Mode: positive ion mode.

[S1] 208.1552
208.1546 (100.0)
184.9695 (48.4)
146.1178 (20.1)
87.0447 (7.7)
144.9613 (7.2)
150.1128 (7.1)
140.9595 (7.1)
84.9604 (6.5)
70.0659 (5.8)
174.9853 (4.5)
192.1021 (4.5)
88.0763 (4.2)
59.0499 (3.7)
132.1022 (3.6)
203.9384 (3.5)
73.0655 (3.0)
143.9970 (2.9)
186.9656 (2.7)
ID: Tentative composition C9H22NO4+. This ion alone may not settle the call. tR 1.3 min.

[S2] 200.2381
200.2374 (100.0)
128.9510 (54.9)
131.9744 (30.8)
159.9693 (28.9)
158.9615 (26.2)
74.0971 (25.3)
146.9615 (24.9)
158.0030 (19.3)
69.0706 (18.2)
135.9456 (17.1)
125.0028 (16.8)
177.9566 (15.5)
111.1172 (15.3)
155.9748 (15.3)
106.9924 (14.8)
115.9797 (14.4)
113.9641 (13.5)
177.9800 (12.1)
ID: Tentative composition C13H30N+. Much of the strong signal is not assigned to this ion. tR 1.1 min.

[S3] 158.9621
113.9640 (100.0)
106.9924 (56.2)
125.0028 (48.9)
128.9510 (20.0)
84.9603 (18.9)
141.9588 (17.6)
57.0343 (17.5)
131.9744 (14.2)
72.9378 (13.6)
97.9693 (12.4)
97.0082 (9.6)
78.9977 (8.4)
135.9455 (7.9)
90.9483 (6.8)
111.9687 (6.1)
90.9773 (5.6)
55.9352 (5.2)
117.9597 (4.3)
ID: Likely inorganic or metal-containing ion. (p = 0.80). tR 1.1 min.

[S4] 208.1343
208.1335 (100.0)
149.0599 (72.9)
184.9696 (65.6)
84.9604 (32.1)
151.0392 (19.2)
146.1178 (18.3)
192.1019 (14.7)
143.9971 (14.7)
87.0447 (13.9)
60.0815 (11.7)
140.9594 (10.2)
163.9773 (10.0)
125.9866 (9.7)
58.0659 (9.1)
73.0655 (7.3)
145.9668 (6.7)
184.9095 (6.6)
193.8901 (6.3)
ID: Tentative composition C12H18NO2+. tR 1.0 min.

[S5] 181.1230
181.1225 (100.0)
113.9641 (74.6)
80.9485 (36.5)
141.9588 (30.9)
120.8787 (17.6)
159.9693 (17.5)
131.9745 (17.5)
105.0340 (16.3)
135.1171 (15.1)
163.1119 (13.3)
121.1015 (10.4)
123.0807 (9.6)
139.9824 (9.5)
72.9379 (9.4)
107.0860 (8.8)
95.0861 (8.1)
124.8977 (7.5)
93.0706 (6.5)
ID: Tentative composition C11H17O2+. Much of the strong signal is not assigned to this ion. tR 0.9 min.

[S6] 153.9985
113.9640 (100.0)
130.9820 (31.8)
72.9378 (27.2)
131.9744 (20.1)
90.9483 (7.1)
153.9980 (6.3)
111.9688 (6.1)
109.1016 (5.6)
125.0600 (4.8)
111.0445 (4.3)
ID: Likely inorganic or metal-containing ion. A better scan would help confirm this. (p = 0.78). tR 1.2 min.

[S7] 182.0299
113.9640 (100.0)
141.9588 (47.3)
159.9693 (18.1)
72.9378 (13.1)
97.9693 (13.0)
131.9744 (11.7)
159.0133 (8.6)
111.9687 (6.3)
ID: Likely inorganic or metal-containing ion. (p = 0.80). tR 1.2 min.

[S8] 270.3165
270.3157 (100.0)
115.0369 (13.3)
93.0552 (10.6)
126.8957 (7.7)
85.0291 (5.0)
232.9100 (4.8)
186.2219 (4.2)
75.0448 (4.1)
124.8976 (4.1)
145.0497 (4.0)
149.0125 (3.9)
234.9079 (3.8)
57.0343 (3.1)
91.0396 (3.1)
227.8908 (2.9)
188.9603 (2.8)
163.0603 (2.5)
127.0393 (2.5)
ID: Fragments with one fitting formula: 57.0343 C3H5O+. Formula: undetermined. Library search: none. tR 1.0 min.

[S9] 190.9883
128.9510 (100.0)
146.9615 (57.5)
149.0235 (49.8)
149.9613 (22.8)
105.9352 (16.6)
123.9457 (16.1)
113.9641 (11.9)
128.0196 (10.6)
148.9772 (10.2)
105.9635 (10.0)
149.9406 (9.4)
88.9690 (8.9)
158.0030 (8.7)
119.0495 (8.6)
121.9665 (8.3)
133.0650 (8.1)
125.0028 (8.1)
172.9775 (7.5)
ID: Likely inorganic or metal-containing ion. (p = 0.80). tR 1.1 min.

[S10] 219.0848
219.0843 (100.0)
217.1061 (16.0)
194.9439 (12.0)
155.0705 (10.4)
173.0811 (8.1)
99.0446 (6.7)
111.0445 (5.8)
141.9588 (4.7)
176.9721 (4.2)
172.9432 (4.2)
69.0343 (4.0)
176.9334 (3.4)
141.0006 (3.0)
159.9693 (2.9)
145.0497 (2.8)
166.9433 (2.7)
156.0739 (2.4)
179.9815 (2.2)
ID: Fragments with one fitting formula: 155.0705 C8H11O3+, 69.0343 C4H5O+. Formula: undetermined. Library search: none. tR 1.3 min.

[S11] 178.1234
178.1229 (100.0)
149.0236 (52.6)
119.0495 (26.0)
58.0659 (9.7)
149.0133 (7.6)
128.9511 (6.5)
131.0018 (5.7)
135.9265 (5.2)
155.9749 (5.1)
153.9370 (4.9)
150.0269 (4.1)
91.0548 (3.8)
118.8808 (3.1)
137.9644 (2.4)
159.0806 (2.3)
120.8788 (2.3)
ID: Tentative composition C11H16NO+. May be an in-source fragment. tR 1.0 min.

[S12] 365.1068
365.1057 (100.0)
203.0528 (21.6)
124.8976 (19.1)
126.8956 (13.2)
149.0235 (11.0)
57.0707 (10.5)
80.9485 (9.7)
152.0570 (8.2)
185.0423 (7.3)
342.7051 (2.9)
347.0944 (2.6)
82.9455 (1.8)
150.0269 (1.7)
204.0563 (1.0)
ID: C12H22NaO11+; most likely C12H22O11 as [M+Na]+. No structure assigned. tR 1.0 min.

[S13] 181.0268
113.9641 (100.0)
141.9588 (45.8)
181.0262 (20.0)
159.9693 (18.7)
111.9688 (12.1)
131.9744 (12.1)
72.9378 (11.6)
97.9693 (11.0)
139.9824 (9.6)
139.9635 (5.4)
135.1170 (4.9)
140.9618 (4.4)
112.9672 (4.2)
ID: Likely inorganic or metal-containing ion. (p = 0.80). tR 1.4 min.

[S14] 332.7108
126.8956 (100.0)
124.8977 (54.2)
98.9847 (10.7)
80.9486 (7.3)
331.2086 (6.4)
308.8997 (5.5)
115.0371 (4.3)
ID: Likely inorganic or metal-containing ion. (p = 0.80). tR 1.0 min.

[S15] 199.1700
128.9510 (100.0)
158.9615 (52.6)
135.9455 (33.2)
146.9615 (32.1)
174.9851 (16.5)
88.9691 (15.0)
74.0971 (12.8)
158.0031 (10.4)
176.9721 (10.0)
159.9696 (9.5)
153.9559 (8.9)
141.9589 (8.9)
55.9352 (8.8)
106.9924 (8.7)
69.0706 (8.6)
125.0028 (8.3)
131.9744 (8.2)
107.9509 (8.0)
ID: C12H23O2+; most likely C12H22O2 as [M+H]+. No structure assigned. Much of the strong signal is not assigned to this ion. tR 1.4 min.

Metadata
Mass spectrometer: Q Exactive HF-X
Method: positive mode, MS2, Q Exactive HF-X
Run type: blank
Data set: DOM Interlab-LCMS 2021 - lab 18
Keywords: DOM, Interlab LCMS
